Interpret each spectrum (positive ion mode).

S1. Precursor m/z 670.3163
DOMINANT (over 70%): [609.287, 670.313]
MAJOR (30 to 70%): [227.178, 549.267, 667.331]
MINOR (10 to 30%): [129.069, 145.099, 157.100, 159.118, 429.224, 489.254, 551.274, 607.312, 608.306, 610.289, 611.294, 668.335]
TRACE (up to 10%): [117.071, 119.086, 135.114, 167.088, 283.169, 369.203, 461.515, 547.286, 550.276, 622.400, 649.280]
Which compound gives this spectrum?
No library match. No confident formula. Fragments with one fitting formula: 129.069 C10H9+, 119.086 C9H11+. Observed at 5.8 min.

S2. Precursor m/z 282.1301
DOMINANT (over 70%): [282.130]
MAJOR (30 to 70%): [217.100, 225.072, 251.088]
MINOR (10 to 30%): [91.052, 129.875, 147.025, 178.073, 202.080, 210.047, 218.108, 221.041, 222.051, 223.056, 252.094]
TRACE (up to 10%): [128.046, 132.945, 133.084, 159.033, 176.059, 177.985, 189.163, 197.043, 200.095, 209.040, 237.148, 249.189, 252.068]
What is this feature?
Likely Northiaden, CNCCC=C1c2ccccc2CSc2ccccc21 (C18H19NS, [M+H]+). Observed at 4.1 min.

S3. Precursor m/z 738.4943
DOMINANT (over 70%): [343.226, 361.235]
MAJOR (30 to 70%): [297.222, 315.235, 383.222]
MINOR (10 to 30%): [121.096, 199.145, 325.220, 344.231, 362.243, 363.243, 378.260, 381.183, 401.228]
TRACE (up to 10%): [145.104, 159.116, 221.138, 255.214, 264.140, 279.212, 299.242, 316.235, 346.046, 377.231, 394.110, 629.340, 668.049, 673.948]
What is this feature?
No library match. No confident formula. Fragments with one fitting formula: 159.116 C12H15+, 121.096 C4H13N2O2+. Observed at 4.8 min.

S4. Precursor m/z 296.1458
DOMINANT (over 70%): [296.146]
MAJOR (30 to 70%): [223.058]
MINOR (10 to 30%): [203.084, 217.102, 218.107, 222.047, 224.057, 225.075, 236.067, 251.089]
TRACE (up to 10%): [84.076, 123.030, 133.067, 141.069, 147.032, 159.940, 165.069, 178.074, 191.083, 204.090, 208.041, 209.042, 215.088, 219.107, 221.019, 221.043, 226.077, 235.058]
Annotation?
[M+H]+ of C19H21NS; best candidate, uncertain: Dosulepin, CN(C)CCC=C1c2ccccc2CSc2ccccc21. (p = 0.61). Observed at 4.1 min.
Assigned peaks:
- 141.069 C11H9+
- 165.069 C13H9+
- 203.084 C16H11+ (C3H11NS lost)
- 209.042 C14H9S+ (C5H13N lost)
- 215.088 C14H15S+ (C5H7N lost)
- 217.102 C17H13+ (C2H9NS lost)
- 218.107 C17H14+•
- 219.107 C13H17NS+•
- 223.058 C15H11S+ (C4H11N lost)
- 251.089 C17H15S+ (C2H7N lost)
- 296.146 C19H22NS+ (precursor)
Possible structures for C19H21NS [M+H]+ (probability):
- Dosulepin, CN(C)CCC=C1c2ccccc2CSc2ccccc21 61%
- not listed 39%

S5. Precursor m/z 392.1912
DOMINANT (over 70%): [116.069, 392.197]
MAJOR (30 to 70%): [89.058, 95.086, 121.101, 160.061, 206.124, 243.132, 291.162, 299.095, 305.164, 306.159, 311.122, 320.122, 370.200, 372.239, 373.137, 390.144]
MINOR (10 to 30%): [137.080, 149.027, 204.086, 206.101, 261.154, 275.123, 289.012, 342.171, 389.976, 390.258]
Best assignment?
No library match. No confident formula. Fragments with one fitting formula: 121.101 C9H13+, 95.086 C7H11+. Observed at 2.6 min.

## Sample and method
Species: Homo sapiens
Mass spectrometer: maXis impact HD
Method: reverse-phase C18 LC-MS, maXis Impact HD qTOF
Material: stool (fecal swab)
Extract: 90% ethanol-water
Dataset: American Gut Phase 1 - Metabolomics
Keywords: human, stool, fecal, metabolome
